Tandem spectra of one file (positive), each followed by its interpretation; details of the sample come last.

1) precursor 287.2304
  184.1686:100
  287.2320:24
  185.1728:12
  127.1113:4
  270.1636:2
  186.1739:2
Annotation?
Likely carboxymethyl-dimethyl-[3-(octanoylamino)propyl]azanium, CCCCCCCC(=O)NCCC[N+](C)(C)CC(=O)[O-] (C15H30N2O3, [M+H]+). This scan alone may not settle the call. Estimated probability 0.75. tR 198 s.
Possible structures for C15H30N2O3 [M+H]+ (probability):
- 0.75 carboxymethyl-dimethyl-[3-(octanoylamino)propyl]azanium, CCCCCCCC(=O)NCCC[N+](C)(C)CC(=O)[O-]
- 0.25 something else
Assigned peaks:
- 287.2320 = C15H31N2O3+ (precursor)
- 184.1686 = C11H22NO+ (*CCCNC(=O)CCCCCCC)

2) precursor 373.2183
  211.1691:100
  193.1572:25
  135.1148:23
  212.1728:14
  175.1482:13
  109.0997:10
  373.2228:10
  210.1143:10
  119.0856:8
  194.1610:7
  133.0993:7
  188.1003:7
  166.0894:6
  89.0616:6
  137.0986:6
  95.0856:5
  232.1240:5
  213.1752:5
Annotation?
Tentatively CC1=C(CCC(C)OC2OC(CO)C(O)C(O)C2O)C(C)(C)CC(=O)C1 or a related isomer (C19H32O7, [M+H]+). Likely class: Fatty Acyls. Estimated probability 0.53. tR 189 s.
Possible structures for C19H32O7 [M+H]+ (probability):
- 0.53 CC1=C(CCC(C)OC2OC(CO)C(O)C(O)C2O)C(C)(C)CC(=O)C1
- 0.47 something else
Assigned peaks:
- 373.2228 = C19H33O7+ (precursor)
- 211.1691 = C13H23O2+
- 193.1572 = C13H21O+
- 175.1482 = C13H19+
- 135.1148 = C10H15+
- 133.0993 = C10H13+
- 119.0856 = C9H11+
- 109.0997 = C8H13+
- 95.0856 = C7H11+

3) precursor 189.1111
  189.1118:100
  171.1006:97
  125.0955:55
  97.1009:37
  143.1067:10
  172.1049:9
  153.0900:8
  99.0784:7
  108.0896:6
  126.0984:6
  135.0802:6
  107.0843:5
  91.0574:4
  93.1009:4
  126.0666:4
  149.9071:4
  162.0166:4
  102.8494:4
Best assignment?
Tentatively Azelaic acid, O=C(O)CCCCCCCC(=O)O or a related isomer (C9H16O4, [M+H]+). Likely class: Fatty Acyls. Estimated probability 0.61. tR 193 s.
Possible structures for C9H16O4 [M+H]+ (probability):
- 0.33 Azelaic acid, O=C(O)CCCCCCCC(=O)O
- 0.67 something else
Assigned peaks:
- 189.1118 = C9H17O4+ (precursor)
- 171.1006 = C9H15O3+ (H2O lost)
- 153.0900 = C9H13O2+ (2 H2O lost)
- 143.1067 = C8H15O2+ (CH2O2 lost)
- 135.0802 = C9H11O+ (3 H2O lost)
- 125.0955 = C8H13O+ (CH2O2 + H2O lost)
- 107.0843 = C8H11+ (CH6O4 lost)
- 99.0784 = C6H11O+ (C3H6O3 lost)
- 97.1009 = C7H13+ (C2H4O4 lost)

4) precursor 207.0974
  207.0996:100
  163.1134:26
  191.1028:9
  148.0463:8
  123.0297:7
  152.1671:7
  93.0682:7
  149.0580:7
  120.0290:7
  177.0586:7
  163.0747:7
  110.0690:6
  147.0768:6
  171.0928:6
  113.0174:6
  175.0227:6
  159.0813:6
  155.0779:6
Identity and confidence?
The ion is C10H16NaO3+. Another ion of the same compound would help confirm this. tR 197 s.

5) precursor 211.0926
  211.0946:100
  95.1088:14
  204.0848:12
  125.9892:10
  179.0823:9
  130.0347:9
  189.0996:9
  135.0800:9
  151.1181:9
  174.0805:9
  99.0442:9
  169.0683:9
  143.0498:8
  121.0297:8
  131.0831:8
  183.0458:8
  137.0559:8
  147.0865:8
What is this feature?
The ion is C9H16NaO4+. Another ion of the same compound would help confirm this. tR 196 s.

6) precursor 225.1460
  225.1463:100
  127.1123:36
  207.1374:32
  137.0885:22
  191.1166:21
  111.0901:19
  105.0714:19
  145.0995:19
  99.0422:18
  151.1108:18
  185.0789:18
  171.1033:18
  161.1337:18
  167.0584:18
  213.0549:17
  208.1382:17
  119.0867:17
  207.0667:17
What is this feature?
Best ion formula, uncertain: C13H21O3+. This scan alone may not settle the call. tR 191 s.

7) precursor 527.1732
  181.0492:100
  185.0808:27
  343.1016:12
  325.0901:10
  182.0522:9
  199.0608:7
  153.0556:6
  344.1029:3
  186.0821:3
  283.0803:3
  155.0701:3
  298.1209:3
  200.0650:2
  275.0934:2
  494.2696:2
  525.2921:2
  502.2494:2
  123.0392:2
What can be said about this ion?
Tentatively COc1cc(C(=O)OCC2OC(Oc3cc(OC)c(OC)c(OC)c3)C(O)C(O)C2O)cc(OC)c1O or a related isomer (C24H30O13, [M+H]+). Likely class: Tannins. Estimated probability 0.53. tR 200 s.
Possible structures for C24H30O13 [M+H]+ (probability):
- 0.12 COc1cc(C(=O)OCC2OC(Oc3cc(OC)c(OC)c(OC)c3)C(O)C(O)C2O)cc(OC)c1O
- 0.04 COc1cc(OC)c(OC2OC(COC(=O)c3cc(OC)c(O)c(OC)c3)C(O)C(O)C2O)c(OC)c1 (in silico)
- 0.84 something else
Assigned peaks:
- 343.1016 = C15H19O9+
- 325.0901 = C15H17O8+
- 199.0608 = C9H11O5+
- 185.0808 = C9H13O4+
- 181.0492 = C9H9O4+
- 153.0556 = C8H9O3+

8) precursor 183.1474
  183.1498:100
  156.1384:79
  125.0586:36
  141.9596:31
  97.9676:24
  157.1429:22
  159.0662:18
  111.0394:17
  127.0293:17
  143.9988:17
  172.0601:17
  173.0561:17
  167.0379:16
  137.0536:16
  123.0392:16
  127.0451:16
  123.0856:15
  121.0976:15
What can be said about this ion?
Best ion formula, uncertain: C10H19N2O+. This scan alone may not settle the call. Much of the strong signal is not assigned to this ion. tR 201 s.

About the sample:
Sample origin: Homo sapiens
Acquired on: maXis
Study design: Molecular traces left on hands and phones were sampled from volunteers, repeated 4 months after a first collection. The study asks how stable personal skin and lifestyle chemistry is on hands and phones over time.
Method: maXis Impact, ESI positive
Material: hand skin swab
Extract: ethanol-water (1:1)
Time: 4 months after first collection (Time2)
Project: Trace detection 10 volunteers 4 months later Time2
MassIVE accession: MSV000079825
